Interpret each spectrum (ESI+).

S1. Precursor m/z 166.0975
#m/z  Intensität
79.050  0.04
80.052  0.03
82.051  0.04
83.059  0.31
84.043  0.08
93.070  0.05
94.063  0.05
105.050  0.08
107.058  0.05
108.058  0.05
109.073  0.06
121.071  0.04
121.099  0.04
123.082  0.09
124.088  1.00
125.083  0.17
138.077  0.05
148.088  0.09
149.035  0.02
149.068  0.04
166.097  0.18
Composition C8H12N3O+; not identified further. A better scan would help confirm this. Retention time: 471 s.

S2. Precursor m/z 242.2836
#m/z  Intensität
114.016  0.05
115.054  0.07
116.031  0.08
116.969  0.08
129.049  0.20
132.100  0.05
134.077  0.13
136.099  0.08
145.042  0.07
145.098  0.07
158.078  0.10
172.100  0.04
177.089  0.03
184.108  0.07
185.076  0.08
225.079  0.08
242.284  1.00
Best ion formula, uncertain: C16H36N+. Retention time: 425 s.

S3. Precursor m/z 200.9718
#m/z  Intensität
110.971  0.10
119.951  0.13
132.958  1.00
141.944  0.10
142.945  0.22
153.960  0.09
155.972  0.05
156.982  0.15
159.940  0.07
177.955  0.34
Reads as inorganic or metal-containing ion. Confidence 0.80. Retention time: 526 s.

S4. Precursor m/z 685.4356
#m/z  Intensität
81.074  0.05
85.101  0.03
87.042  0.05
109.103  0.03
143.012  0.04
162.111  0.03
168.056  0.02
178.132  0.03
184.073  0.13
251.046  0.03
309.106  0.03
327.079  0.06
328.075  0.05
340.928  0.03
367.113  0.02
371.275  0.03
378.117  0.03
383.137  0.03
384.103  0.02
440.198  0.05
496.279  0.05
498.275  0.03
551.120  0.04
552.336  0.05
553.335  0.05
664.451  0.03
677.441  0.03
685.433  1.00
Small ions: 87.042 C4H7O2+, 85.101 C6H13+. Retention time: 426 s.

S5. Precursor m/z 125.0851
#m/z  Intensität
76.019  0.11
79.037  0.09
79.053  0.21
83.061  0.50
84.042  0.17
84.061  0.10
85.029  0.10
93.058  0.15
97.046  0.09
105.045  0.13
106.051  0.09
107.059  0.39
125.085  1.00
Precursor loses CH4O to 93.058. Retention time: 416 s.

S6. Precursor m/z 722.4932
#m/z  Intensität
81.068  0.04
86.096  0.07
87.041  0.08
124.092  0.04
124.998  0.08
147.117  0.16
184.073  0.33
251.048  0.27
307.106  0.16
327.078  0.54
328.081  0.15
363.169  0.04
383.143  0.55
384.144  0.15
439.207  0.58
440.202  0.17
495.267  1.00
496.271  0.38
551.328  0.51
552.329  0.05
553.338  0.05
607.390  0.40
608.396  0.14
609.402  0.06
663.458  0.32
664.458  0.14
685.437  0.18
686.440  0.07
Best ion formula, uncertain: C37H73NO10P+. A better scan would help confirm this. Confidence 0.72. Retention time: 430 s.
Possible structures for C37H72NO10P [M+H]+ (probability): 13% CCCCCCCCCCCCCCCCCC(=O)OCC(COP(=O)([O-])OCC[N+](C)(C)C)OC(=O)CCCCCCCCC(=O)OC | 87% none of these
Peaks: 664.458: C34H67NO9P+ | 663.458: C35H68O9P+ | 609.402: C31H62O9P+ | 607.390: C31H60O9P+ | 551.328: C27H52O9P+ | 495.267: C23H44O9P+ | 440.202: C18H35NO9P+ | 439.207: C19H36O9P+ | 307.106: C16H20O4P+ | 147.117: C11H15+ | 86.096: C5H12N+ | 81.068: C6H9+

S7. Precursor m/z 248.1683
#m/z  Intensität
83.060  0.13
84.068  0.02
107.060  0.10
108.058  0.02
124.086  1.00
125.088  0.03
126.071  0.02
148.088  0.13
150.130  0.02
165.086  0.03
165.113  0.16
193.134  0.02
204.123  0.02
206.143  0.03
Composition C12H19N6+; not identified further. The selected precursor is its M+1 isotope peak. Confidence 0.91. Retention time: 520 s.

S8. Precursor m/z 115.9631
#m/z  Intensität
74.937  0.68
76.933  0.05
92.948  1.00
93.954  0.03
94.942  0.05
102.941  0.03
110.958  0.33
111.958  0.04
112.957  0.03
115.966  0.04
Reads as inorganic or metal-containing ion. Confidence 0.80. Retention time: 533 s.

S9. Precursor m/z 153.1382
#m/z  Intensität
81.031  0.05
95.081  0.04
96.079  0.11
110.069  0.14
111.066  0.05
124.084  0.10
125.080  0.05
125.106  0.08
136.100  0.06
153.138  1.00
Best ion formula, uncertain: C9H17N2+. Retention time: 414 s.

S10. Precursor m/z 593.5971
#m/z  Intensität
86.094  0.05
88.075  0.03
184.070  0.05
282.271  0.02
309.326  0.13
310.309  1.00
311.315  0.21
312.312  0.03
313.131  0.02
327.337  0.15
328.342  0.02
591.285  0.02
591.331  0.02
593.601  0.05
[M+H]+ of C38H76N2O2; probably CCCCCCCCCCCCCCCCCC(=O)NCCNC(=O)CCCCCCCCCCCCCCCCC or a near isomer. Confidence 0.73. Retention time: 439 s.
Possible structures for C38H76N2O2 [M+H]+ (probability): 73% CCCCCCCCCCCCCCCCCC(=O)NCCNC(=O)CCCCCCCCCCCCCCCCC | 27% none of these
Peaks: 593.601: precursor | 327.337: C20H43N2O+ | 310.309: C20H40NO+ | 309.326: C20H41N2+

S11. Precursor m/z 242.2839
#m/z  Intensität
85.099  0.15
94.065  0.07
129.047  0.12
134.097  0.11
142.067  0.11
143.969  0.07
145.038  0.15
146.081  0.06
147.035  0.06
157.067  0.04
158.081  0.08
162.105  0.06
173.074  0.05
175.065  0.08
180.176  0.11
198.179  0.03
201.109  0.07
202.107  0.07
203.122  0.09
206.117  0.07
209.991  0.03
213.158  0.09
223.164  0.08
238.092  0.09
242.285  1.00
Best ion formula, uncertain: C16H36N+. Retention time: 493 s.

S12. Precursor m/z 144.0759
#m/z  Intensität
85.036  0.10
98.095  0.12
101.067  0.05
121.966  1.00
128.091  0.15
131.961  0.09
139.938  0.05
Best ion formula, uncertain: C5H10N3O2+. A better scan would help confirm this. Some main peaks are unassigned, so the spectrum may be mixed. Retention time: 513 s.

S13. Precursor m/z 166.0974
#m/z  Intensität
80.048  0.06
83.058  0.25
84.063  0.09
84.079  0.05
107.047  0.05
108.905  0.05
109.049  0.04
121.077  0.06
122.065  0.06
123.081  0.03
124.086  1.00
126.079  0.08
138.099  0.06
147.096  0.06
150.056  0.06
C8H12N3O+; most likely C8H11N3O as [M+H]+. No structure assigned. A better scan would help confirm this. Confidence 0.90. Retention time: 406 s.
Possible structures for C8H11N3O [M+H]+ (probability): 17% 1-(4,6-dimethyl-1,3,5-triazin-2-yl)propan-2-one, CC(=O)Cc1nc(C)nc(C)n1 | 9% CC(=O)Nc1cnc(C)nc1C (in silico) | 74% none of these
Peaks: 124.086: C6H10N3+ | 121.077: C7H9N2+ | 84.079: C5H10N+ | 83.058: C4H7N2+ | 80.048: C5H6N+

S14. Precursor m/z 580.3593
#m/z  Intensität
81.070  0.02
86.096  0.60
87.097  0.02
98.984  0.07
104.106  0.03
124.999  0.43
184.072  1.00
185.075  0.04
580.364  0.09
C28H55NO9P+; most likely C28H54NO9P as [M+H]+. No structure assigned. Likely class: Glycerophospholipids. Confidence 0.93. Retention time: 525 s.
Peaks: 580.364: precursor | 98.984: H4O4P+ | 86.096: C5H12N+

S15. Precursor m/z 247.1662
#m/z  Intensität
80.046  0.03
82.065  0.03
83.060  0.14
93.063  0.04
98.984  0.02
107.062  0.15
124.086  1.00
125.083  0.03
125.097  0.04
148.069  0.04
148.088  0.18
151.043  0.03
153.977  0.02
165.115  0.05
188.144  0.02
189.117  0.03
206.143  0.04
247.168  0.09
Composition C12H19N6+; not identified further. A better scan would help confirm this. Confidence 0.96. Retention time: 528 s.
Peaks: 247.168: precursor | 124.086: C6H10N3+ | 107.062: C6H7N2+ | 83.060: C4H7N2+

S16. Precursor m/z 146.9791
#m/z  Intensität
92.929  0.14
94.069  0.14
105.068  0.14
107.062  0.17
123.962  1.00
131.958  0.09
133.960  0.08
Reads as inorganic or metal-containing ion. A better scan would help confirm this. Confidence 0.62. Retention time: 494 s.

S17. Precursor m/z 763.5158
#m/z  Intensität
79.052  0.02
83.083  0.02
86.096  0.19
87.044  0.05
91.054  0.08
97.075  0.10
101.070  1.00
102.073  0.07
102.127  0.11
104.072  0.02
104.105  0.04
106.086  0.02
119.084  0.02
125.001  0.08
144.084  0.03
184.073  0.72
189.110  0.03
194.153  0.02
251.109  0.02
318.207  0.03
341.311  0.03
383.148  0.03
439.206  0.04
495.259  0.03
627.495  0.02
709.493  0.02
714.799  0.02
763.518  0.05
Small ions: 102.127 C6H16N+, 101.070 C4H9N2O+, 87.044 C4H7O2+, 86.096 C5H12N+. Retention time: 429 s.

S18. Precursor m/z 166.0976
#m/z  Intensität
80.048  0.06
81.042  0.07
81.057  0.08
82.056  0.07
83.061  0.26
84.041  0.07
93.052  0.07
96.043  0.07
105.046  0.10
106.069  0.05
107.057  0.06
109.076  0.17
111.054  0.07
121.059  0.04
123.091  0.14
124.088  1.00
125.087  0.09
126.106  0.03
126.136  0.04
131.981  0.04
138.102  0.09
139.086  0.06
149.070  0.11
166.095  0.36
C8H12N3O+; most likely C8H11N3O as [M+H]+. No structure assigned. Retention time: 440 s.

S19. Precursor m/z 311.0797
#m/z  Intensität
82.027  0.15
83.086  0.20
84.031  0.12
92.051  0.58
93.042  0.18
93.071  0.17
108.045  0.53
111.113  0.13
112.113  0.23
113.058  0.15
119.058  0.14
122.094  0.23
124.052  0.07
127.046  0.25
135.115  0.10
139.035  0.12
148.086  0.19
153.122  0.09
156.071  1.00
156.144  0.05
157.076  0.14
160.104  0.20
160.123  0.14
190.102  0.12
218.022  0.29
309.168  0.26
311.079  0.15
[M+H]+ of C12H14N4O4S; best candidate, uncertain: Sulfadimethoxine, COc1cc(NS(=O)(=O)c2ccc(N)cc2)nc(OC)n1. Confidence 0.61. Retention time: 437 s.
Possible structures for C12H14N4O4S [M+H]+ (probability): 61% Sulfadimethoxine, COc1cc(NS(=O)(=O)c2ccc(N)cc2)nc(OC)n1 | 8% Sulfadoxine, COc1ncnc(NS(=O)(=O)c2ccc(N)cc2)c1OC | 5% sulphamoprine, COc1cc(OC)nc(NS(=O)(=O)c2ccc(N)cc2)n1 | 26% none of these
Peaks: 311.079: precursor | 218.022: C6H8N3O4S+ | 148.086: C8H10N3+ | 135.115: C10H15+ | 122.094: C8H12N+ | 113.058: C6H9O2+ | 108.045: C6H6NO+ | 93.071: C7H9+ | 92.051: C3H10NS+ | 83.086: C6H11+

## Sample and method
Mass spectrometer: maXis
Run type: blank
Data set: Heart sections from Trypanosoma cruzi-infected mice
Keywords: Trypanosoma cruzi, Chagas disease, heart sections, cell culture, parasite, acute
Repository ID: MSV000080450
